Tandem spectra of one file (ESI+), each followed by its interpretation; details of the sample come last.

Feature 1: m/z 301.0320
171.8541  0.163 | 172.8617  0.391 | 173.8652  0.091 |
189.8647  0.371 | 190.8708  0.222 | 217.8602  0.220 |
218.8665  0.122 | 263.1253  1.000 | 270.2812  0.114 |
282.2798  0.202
Likely inorganic or metal-containing ion. Confidence 0.65. Elutes at 4.8 min.

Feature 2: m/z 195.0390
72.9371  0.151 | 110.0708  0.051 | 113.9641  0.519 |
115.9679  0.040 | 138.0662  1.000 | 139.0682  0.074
No confident formula. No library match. Elutes at 4.6 min.

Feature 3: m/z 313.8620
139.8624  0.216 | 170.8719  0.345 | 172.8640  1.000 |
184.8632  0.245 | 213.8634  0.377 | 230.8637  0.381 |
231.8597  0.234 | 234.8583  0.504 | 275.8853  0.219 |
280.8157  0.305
Likely inorganic or metal-containing ion. Confidence 0.65. Elutes at 4.6 min.

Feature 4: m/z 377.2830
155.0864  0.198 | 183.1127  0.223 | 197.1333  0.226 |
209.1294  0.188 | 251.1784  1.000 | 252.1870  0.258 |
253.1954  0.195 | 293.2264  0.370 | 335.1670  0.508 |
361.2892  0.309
No confident formula. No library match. Elutes at 4.7 min.

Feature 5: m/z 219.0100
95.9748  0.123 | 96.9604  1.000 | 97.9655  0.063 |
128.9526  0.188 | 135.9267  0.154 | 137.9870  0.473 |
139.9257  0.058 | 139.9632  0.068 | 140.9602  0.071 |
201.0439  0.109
Likely inorganic or metal-containing ion. Confidence 0.80. Elutes at 4.6 min.

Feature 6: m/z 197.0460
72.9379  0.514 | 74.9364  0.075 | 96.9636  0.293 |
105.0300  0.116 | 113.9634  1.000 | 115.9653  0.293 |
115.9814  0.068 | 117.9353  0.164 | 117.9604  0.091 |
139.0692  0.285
Probably not a sample metabolite as such: iron adduct ion, FeC3H15N3O3+. Confidence 0.79. Elutes at 4.8 min.

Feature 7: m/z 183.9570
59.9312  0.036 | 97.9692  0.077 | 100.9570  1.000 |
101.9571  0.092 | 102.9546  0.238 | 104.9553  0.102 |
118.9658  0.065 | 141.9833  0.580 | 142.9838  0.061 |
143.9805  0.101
Likely inorganic or metal-containing ion. Confidence 0.80. Elutes at 4.7 min.

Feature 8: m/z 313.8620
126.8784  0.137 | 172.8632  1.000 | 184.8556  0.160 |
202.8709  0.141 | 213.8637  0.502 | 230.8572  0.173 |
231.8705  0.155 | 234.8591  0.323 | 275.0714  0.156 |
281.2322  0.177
Likely inorganic or metal-containing ion. Confidence 0.65. Elutes at 4.6 min.

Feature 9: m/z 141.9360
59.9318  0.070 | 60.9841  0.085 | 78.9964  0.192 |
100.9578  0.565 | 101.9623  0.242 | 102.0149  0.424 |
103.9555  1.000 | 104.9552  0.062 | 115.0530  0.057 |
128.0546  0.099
Likely inorganic or metal-containing ion. Confidence 0.80. Elutes at 4.7 min.

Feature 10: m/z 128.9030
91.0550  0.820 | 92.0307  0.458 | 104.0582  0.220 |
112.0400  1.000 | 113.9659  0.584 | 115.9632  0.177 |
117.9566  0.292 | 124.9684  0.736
No confident formula. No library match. Elutes at 4.7 min.

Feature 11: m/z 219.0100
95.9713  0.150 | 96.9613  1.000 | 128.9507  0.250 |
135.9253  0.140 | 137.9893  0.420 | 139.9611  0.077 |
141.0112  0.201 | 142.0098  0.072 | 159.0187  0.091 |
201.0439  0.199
Likely inorganic or metal-containing ion. Confidence 0.80. Elutes at 4.6 min.

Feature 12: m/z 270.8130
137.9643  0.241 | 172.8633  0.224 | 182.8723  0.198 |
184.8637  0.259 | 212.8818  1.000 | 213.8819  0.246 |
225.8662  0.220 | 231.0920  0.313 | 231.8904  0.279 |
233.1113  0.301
Likely inorganic or metal-containing ion. Confidence 0.65. Elutes at 4.7 min.

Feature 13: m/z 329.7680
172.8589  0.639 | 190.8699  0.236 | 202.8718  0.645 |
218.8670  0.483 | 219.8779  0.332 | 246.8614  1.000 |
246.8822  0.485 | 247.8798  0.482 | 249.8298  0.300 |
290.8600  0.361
Likely inorganic or metal-containing ion. Confidence 0.65. Elutes at 4.6 min.

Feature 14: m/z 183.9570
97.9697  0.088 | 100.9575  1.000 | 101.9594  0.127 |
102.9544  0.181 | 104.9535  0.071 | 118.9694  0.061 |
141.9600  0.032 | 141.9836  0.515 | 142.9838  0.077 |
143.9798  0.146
Likely inorganic or metal-containing ion. Confidence 0.80. Elutes at 4.7 min.

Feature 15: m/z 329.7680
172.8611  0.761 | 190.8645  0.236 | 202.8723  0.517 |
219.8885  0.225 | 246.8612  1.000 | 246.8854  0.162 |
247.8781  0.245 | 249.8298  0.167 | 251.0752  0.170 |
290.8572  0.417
Likely inorganic or metal-containing ion. Confidence 0.65. Elutes at 4.6 min.

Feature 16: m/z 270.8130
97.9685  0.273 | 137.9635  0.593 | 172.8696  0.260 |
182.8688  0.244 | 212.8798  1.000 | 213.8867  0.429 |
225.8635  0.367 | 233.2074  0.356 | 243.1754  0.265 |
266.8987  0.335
Likely inorganic or metal-containing ion. Confidence 0.65. Elutes at 4.7 min.

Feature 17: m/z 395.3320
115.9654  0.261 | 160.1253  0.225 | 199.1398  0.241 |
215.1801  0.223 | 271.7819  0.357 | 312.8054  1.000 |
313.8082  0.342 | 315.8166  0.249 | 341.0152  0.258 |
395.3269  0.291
No confident formula. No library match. Elutes at 4.7 min.

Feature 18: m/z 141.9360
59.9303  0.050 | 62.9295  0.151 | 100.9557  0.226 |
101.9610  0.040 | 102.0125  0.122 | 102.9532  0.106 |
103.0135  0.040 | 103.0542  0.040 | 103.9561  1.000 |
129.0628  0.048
Likely inorganic or metal-containing ion. Confidence 0.80. Elutes at 4.7 min.

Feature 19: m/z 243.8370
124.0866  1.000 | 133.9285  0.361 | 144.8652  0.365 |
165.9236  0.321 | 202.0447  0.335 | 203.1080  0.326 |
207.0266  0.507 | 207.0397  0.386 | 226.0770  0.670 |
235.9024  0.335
No confident formula. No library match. Elutes at 4.8 min.

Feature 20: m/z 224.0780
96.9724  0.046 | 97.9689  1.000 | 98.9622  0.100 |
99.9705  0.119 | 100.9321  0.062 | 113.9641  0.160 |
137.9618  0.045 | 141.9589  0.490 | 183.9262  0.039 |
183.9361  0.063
Likely inorganic or metal-containing ion. Confidence 0.80. Elutes at 4.6 min.

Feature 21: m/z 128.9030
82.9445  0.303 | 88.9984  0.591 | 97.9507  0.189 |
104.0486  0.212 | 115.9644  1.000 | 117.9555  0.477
Likely inorganic or metal-containing ion. Confidence 0.65. Elutes at 4.7 min.

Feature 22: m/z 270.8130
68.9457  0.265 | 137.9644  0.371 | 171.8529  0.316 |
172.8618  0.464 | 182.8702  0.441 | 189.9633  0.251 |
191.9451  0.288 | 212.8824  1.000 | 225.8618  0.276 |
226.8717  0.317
Likely inorganic or metal-containing ion. Confidence 0.65. Elutes at 4.7 min.

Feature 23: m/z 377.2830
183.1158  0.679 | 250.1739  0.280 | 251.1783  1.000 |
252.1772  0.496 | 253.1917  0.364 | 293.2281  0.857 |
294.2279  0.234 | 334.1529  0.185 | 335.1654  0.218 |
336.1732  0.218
No confident formula. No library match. Elutes at 4.7 min.

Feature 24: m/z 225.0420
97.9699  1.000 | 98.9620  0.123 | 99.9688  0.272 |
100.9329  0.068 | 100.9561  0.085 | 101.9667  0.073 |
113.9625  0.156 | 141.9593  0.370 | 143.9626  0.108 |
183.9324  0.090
Likely inorganic or metal-containing ion. Confidence 0.80. Elutes at 4.8 min.

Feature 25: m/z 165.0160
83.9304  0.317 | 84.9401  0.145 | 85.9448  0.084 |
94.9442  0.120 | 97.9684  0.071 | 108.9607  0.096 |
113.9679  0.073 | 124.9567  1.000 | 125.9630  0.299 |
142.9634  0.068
Likely inorganic or metal-containing ion. Confidence 0.80. Elutes at 4.8 min.

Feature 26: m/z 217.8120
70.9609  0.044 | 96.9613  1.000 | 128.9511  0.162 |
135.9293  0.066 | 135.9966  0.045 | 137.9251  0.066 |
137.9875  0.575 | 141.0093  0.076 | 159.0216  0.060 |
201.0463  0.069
Likely inorganic or metal-containing ion. Confidence 0.80. Elutes at 4.6 min.

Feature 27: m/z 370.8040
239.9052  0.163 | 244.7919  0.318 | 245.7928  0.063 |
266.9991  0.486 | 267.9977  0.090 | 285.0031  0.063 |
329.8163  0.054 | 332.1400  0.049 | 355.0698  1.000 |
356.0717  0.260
Likely siloxane background ion. Confidence 0.95. Elutes at 4.8 min.

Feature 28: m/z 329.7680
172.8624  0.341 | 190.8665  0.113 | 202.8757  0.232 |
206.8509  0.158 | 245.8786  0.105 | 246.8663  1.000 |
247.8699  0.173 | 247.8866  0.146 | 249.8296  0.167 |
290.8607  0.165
Likely inorganic or metal-containing ion. Confidence 0.65. Elutes at 4.6 min.

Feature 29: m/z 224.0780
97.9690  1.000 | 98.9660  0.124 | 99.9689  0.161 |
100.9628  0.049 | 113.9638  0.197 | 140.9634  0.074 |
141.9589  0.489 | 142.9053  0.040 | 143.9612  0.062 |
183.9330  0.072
Likely inorganic or metal-containing ion. Confidence 0.80. Elutes at 4.6 min.

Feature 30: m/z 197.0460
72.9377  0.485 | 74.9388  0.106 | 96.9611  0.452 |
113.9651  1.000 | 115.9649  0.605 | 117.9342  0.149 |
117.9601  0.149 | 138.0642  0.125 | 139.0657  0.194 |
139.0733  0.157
Probably not a sample metabolite as such: iron adduct ion, FeC3H15N3O3+. Confidence 0.79. Elutes at 4.8 min.

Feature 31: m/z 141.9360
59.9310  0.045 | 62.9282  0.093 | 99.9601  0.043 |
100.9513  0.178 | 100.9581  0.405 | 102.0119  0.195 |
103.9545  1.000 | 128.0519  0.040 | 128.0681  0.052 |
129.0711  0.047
Likely inorganic or metal-containing ion. Confidence 0.80. Elutes at 4.7 min.

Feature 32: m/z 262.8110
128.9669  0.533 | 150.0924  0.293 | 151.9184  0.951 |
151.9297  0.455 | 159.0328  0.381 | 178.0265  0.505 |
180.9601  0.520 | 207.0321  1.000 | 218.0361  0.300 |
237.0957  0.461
No confident formula. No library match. Elutes at 4.7 min.

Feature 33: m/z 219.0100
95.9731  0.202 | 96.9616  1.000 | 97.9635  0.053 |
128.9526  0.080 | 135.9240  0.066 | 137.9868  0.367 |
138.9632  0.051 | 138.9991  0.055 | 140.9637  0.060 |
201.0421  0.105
Likely inorganic or metal-containing ion. Confidence 0.80. Elutes at 4.6 min.

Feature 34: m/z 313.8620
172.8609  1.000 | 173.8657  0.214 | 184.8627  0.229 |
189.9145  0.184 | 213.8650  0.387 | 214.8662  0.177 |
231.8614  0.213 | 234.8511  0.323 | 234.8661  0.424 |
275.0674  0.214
Likely inorganic or metal-containing ion. Confidence 0.65. Elutes at 4.6 min.

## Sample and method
Acquired on: Xevo TQ MS
Run type: blank
Project: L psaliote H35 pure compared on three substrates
